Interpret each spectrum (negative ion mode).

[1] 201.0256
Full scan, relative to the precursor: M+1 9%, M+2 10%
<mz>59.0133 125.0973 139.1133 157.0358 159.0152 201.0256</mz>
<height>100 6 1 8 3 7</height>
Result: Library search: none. Candidate ion formulas, none certain: C5H13O4S2-, score 0.14. RT = 32.4 min

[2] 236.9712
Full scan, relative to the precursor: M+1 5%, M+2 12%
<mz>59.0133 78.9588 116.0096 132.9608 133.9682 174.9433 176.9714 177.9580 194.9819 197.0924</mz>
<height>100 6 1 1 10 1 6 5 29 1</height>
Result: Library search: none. Candidate ion formulas, none certain: C6H5O8S-, score 0.68. The first would be C6H6O8S as [M-H]-. Fragments with one fitting formula: 59.0133 C2H3O2-. RT = 34.2 min

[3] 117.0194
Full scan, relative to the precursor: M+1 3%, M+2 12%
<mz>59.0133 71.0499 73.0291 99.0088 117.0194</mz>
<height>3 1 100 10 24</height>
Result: Peaks explained: 99.0088 C4H3O3-, 73.0291 C3H5O2-. Likely Succinic acid, O=C(O)CCC(=O)O (C4H6O4, [M-H]-). (p = 0.78). RT = 34.6 min.
Candidates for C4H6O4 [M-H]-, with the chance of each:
  Succinic acid, O=C(O)CCC(=O)O (78%)
  other (22%)

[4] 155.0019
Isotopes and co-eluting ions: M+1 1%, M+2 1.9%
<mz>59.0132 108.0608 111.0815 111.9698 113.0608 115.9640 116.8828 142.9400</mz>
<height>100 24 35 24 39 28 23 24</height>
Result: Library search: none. Formula: undetermined. Fragments with one fitting formula: 59.0132 C2H3O2-. RT = 40.3 min

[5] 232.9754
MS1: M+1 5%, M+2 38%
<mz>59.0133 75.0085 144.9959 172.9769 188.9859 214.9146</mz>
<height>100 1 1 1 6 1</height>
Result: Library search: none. Candidate ion formulas, none certain: C7H5O7S-, score 0.58. The first would be C7H6O7S as [M-H]-. Fragments with one fitting formula: 59.0133 C2H3O2-. RT = 40.8 min

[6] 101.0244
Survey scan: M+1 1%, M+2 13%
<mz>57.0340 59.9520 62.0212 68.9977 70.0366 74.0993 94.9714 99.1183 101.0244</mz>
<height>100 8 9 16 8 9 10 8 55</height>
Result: Composition C4H5O3-; not identified further. A better scan would help confirm this. (p = 0.98). RT = 41.4 min

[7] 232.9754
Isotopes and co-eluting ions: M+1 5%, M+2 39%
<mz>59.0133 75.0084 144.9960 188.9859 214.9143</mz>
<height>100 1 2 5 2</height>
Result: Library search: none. Candidate ion formulas, none certain: C7H5O7S-, score 0.46. Fragments with one fitting formula: 59.0133 C2H3O2-. RT = 41.5 min

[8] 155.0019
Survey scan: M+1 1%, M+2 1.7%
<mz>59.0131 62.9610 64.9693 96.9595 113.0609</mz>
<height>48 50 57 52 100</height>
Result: Main product ions: 96.9595 HO4S-, 59.0131 C2H3O2-. Ion formula probably C3H7O5S-. RT = 41.7 min

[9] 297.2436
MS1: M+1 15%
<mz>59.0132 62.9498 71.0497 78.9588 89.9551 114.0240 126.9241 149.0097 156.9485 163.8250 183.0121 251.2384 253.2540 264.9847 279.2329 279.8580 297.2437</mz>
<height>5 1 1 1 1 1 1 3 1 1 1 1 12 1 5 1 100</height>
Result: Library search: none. Candidate ion formulas, none certain: C18H33O3-, score 0.96. If C18H33O3-: assigned ions: 279.2329 C18H31O2-, 253.2540 C17H33O-. Mass differences fit H2O to 279.2329, CO2 to 253.2540. RT = 42.0 min

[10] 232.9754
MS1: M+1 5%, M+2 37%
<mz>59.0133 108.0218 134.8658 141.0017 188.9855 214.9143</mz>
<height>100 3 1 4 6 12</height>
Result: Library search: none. Candidate ion formulas, none certain: C7H5O7S-, score 0.22. Fragments with one fitting formula: 59.0133 C2H3O2-. RT = 43.4 min

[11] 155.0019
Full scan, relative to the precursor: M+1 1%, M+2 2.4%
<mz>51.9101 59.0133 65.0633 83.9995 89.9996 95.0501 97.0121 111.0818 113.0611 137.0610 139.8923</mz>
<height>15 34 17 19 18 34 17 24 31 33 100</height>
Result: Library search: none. Formula: undetermined. Fragments with one fitting formula: 59.0133 C2H3O2-. RT = 43.6 min

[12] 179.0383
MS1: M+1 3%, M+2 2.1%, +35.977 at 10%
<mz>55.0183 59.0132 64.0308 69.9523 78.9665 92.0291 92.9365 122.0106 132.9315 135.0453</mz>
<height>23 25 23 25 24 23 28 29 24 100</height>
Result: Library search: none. Formula: undetermined. Fragments with one fitting formula: 59.0132 C2H3O2-, 55.0183 C3H3O-. RT = 43.9 min

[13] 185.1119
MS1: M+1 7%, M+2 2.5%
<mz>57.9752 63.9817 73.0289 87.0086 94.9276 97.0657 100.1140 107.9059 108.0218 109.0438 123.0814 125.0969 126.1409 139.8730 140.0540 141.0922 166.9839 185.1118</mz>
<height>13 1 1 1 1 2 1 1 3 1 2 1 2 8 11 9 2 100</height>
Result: Fragments: 140.0540 C7H10NS-, 100.1140 C6H14N-, 57.9752 CNS-. Ion C9H17N2S-, likely [M-H]- of C9H18N2S; structure open. RT = 44.1 min

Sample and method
Source: Mus musculus
Acquired on: Thermo Exactive Plus Orbitrap
Method: HILIC, negative mode
Treatment: LPS
Time: 9 h
Genotype: wild type
Material: bone marrow-derived macrophages
This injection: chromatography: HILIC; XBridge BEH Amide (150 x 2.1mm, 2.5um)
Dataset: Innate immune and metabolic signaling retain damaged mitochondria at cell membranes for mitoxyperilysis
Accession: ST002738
